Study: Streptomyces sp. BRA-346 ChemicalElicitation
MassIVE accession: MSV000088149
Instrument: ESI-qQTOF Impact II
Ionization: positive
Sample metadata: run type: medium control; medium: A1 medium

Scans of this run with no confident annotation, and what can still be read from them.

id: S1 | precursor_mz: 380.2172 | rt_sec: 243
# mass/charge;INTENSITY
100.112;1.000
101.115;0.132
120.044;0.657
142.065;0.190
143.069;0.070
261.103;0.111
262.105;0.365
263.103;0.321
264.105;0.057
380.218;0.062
By mass alone: 142.065 C10H8N+, 100.112 C6H14N+.

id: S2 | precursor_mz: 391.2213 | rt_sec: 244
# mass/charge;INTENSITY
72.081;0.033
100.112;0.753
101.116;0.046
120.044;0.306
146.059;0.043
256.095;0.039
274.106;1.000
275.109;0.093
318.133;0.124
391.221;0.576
Likely formula C21H30N2O5 ([M+H]+, ion C21H31N2O5+).
Peaks: 391.221 C21H31N2O5+ precursor | 318.133 C17H20NO5+ (loss of C4H11N) | 274.106 C15H16NO4+ | 146.059 C9H8NO+ | 100.112 C6H14N+
Chance of each structure for C21H30N2O5 [M+H]+: CCN(CC)CCOC(=O)c1ccc(NC(=O)C2CCCCC2C(=O)O)cc1 28% | CC=CC(O)C1OC(=O)CC1Nc1ccc(C(=O)OCCN(CC)CC)cc1 (in silico) 4% | other 68%

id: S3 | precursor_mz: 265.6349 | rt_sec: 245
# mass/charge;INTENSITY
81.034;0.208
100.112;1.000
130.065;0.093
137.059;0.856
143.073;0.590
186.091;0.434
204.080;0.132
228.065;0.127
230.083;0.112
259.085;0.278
Unknown.
